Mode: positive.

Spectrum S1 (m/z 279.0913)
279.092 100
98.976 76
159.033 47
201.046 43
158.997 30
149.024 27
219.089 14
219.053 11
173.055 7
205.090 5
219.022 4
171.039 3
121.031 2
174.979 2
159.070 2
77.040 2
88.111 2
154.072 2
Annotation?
Likely metal adduct ion. Estimated probability 0.56. Elutes at 270 s.

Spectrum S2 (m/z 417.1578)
417.159 100 C19H31O6P2+ precursor
361.096 11 C15H23O6P2+ loss of C4H8
335.177 11 C19H28O3P+ loss of H3O3P
147.118 7 C11H15+
229.003 6 C5H11O6P2+ (*OP1OCC2(COP(O)OC2)CO1)
279.116 6 C15H20O3P+
223.054 5
271.207 5
215.143 3 C15H19O+
305.034 3 C11H15O6P2+
356.975 2
147.017 1
159.079 1
213.169 1
343.090 1
193.037 1
57.073 1
165.029 1
Which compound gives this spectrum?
[M+H]+ of C19H30O6P2, probably CC(C)(C)c1ccc(OP2OCC3(COP(O)OC3)CO2)c(C(C)(C)C)c1. Estimated probability 0.78. Elutes at 270 s.
Possible structures for C19H30O6P2 [M+H]+ (probability): 0.78 CC(C)(C)c1ccc(OP2OCC3(COP(O)OC3)CO2)c(C(C)(C)C)c1; 0.22 not listed

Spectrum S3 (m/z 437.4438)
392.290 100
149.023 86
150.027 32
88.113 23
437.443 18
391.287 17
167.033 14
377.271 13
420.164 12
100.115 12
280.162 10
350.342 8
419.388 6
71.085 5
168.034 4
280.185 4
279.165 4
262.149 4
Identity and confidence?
Tentative composition C28H57N2O+. This scan alone may not settle the call. Elutes at 271 s.

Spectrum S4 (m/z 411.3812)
411.383 100 C26H51O3+ precursor
109.102 59 C8H13+
393.377 14
127.112 11 C8H15O+
81.072 9
88.115 8
67.056 8
394.301 6
267.274 5
95.091 4
149.026 3
151.032 3
127.086 3
57.071 2
394.281 1
57.076 1
169.037 1
107.087 1
Best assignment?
Tentative composition C26H51O3+. This scan alone may not settle the call. Estimated probability 0.78. Elutes at 273 s.
Possible structures for C26H50O3 [M+H]+ (probability): 0.09 4-(oxolan-2-yl)butan-2-yl octadecanoate, CCCCCCCCCCCCCCCCCC(=O)OC(C)CCC1CCCO1; 0.06 octyl (Z,12R)-12-hydroxyoctadec-9-enoate, CCCCCCCCOC(=O)CCCCCCCC=CCC(O)CCCCCC; 0.85 not listed

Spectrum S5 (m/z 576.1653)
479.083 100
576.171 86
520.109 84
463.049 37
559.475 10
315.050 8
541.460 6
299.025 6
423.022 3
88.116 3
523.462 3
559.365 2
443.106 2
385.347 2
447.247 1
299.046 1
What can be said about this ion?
Formula candidates: C25H31NNaO13+ 0.18. Elutes at 274 s.

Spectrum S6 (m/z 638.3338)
621.311 100 C33H51O7P2+ loss of NH3
509.185 21 C25H35O7P2+
638.338 17 C33H54NO7P2+ precursor
565.247 15 C29H43O7P2+ loss of C4H11N
453.122 5 C21H27O7P2+
335.177 4
223.052 3
279.115 3
271.206 2
397.062 1
377.090 1
What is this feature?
Tentative composition C33H54NO7P2+. Estimated probability 0.59. Elutes at 274 s.
Possible structures for C33H50O7P2 [M+NH4]+ (probability): 0.39 CC(C)(C)c1ccc(OP2OCC3(CO2)COP(=O)(Oc2ccc(C(C)(C)C)cc2C(C)(C)C)OC3)c(C(C)(C)C)c1; 0.61 not listed

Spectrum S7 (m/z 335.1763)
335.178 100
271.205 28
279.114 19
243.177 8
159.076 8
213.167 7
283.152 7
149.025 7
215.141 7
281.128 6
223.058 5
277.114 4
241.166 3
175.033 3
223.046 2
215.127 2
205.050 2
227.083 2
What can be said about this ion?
Tentative composition C19H28O3P+. Possibly formed in the source. Elutes at 275 s.

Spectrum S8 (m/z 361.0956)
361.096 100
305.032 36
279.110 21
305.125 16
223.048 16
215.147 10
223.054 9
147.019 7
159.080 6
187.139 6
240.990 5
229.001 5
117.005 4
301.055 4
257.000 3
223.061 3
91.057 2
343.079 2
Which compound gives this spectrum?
Tentative composition C15H23O6P2+. Possibly formed in the source. Elutes at 275 s.

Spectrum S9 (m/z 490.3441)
473.317 100 C29H46O3P+ loss of NH3
361.191 53 C21H30O3P+
417.257 47 C25H38O3P+ loss of C4H11N
490.342 17 C29H49NO3P+ precursor
305.126 13
100.113 9
249.067 8 C13H14O3P+
471.814 2
391.281 2
What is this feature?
Tentative composition C29H49NO3P+. Estimated probability 0.64. Elutes at 276 s.
Possible structures for C29H45O3P [M+NH4]+ (probability): 0.30 bis(2,4-ditert-butylphenyl) methyl phosphite, COP(Oc1ccc(C(C)(C)C)cc1C(C)(C)C)Oc1ccc(C(C)(C)C)cc1C(C)(C)C; 0.11 CC(C)(C)c1ccc(OP(C)(=O)Oc2ccc(C(C)(C)C)cc2C(C)(C)C)c(C(C)(C)C)c1; 0.59 not listed

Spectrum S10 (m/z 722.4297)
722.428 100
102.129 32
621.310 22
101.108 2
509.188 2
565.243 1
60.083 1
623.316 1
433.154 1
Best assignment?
Small ions: 102.129 C6H16N+, 101.108 C5H13N2+. Elutes at 277 s.

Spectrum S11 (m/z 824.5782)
806.566 100 C46H81NO8P+ loss of H2O
824.576 83 C46H83NO9P+ precursor
184.073 24 C5H15NO4P+
764.367 2
704.314 2
185.076 1
720.299 1
Which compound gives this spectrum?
Tentative composition C46H83NO9P+. Estimated probability 0.59. Elutes at 277 s.

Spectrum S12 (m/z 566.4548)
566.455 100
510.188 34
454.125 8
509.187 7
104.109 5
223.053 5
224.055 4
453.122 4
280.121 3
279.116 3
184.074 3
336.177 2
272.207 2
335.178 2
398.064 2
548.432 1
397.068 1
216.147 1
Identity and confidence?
Tentative composition C30H65NO6P+. Elutes at 278 s.

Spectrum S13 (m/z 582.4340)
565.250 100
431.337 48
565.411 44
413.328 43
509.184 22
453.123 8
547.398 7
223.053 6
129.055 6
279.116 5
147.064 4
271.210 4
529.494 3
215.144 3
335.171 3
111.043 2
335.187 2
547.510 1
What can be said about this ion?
Neutral losses: NH3 to 565.411. Small ions: 129.055 C6H9O3+. Elutes at 280 s.

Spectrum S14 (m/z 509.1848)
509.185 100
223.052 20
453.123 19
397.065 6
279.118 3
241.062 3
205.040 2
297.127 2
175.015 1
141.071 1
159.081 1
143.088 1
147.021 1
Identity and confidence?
Likely metal adduct ion. Estimated probability 0.66. Elutes at 283 s.

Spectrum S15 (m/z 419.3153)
419.317 100 C26H43O4+ precursor
149.024 91 C8H5O3+
275.164 23 C17H23O3+
71.088 20
127.149 16 C9H19+
85.103 13
293.176 10 C17H25O4+
57.073 8
167.034 3
121.029 2
Annotation?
[M+H]+ of C26H42O4; probably Diisononyl phthalate, CC(C)CCCCCCOC(=O)c1ccccc1C(=O)OCCCCCCC(C)C or a near isomer. Estimated probability 0.76. Elutes at 289 s.
Possible structures for C26H42O4 [M+H]+ (probability): 0.76 Diisononyl phthalate, CC(C)CCCCCCOC(=O)c1ccccc1C(=O)OCCCCCCC(C)C; 0.08 Bis(3,5,5-trimethylhexyl) phthalate, CC(CCOC(=O)c1ccccc1C(=O)OCCC(C)CC(C)(C)C)CC(C)(C)C; 0.16 not listed

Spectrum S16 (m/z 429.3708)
165.091 100 C10H13O2+
429.374 50 C29H49O2+ precursor
205.120 7
88.111 7
137.095 6
342.188 5
179.105 4
102.127 4
59.062 2
411.374 2
394.335 2
175.070 2
309.171 2
295.298 2
149.101 2
89.117 1
346.183 1
129.059 1
What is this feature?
Composition C29H49O2+; not identified further. This scan alone may not settle the call. Estimated probability 0.97. Elutes at 293 s.

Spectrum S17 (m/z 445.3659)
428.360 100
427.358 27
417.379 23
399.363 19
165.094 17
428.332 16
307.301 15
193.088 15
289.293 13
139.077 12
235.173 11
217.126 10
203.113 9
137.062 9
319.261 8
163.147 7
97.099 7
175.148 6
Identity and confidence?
Neutral losses: H2O to 427.358, CH2O2 to 399.363. Small ions: 139.077 C8H11O2+. Formula candidates: C24H49N2O5+ 0.24. Elutes at 295 s.

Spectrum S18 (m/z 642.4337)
625.411 100 C38H57O7+ loss of NH3
642.438 42 C38H60NO7+ precursor
105.070 11 C8H9+
505.352 9 C30H49O6+
385.299 4
625.321 4
239.232 2
607.397 2
607.441 2
129.056 2
519.342 1
601.428 1
501.329 1
121.069 1
Which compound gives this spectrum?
Tentative composition C38H60NO7+. Estimated probability 0.51. Elutes at 296 s.
Possible structures for C38H56O7 [M+NH4]+ (probability): 0.10 CCCCCCCCCCCCCCCC(=O)OCC(O)C1OC(c2ccc(C)cc2)OC2COC(c3ccc(C)cc3)OC21 (in silico); 0.90 not listed

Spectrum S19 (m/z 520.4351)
520.436 100 C30H59NNaO4+ precursor
88.113 63 C5H14N+
503.314 9
102.127 6
184.070 4
414.262 4
502.336 4
353.217 1
88.074 1
89.062 1
129.103 1
What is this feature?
Tentative composition C30H59NNaO4+. Another ion of the same compound would help confirm this. Estimated probability 0.52. Elutes at 299 s.

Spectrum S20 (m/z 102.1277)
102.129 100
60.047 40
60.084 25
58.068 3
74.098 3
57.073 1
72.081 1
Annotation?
Tentative composition C6H16N+. Elutes at 300 s.

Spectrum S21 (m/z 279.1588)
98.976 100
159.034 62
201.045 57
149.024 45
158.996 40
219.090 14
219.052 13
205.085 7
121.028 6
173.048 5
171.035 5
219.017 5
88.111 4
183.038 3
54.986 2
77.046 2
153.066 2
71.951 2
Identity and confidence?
Tentative composition C16H23O4+. Possibly formed in the source. Some main peaks are unassigned, so the spectrum may be mixed. Elutes at 301 s.

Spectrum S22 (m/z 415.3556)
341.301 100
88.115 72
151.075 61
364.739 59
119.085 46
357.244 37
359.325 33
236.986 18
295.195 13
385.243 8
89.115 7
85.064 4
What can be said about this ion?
Composition C28H47O2+; not identified further. This scan alone may not settle the call. Elutes at 301 s.

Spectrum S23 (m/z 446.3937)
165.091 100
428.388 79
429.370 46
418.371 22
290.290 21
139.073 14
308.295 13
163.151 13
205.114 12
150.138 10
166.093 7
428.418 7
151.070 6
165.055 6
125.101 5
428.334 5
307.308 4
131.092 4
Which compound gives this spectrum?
Neutral losses: NH3 to 429.370. Formula candidates: C24H52N3O4+ 0.30. Elutes at 301 s.

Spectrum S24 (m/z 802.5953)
784.582 100 C44H83NO8P+ loss of H2O
802.593 71 C44H85NO9P+ precursor
184.073 20 C5H15NO4P+
Identity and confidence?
Tentative composition C44H85NO9P+. This scan alone may not settle the call. Estimated probability 0.72. Elutes at 304 s.

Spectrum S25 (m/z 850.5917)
850.593 100 C48H85NO9P+ precursor
832.584 93 C48H83NO8P+ loss of H2O
184.073 18 C5H15NO4P+
791.525 4 C45H76O9P+ loss of C3H9N
667.522 2
791.492 2
Which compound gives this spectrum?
Likely the lipid PC 40:6;O (C48H84NO9P, [M+H]+). Estimated probability 0.86. Elutes at 304 s.

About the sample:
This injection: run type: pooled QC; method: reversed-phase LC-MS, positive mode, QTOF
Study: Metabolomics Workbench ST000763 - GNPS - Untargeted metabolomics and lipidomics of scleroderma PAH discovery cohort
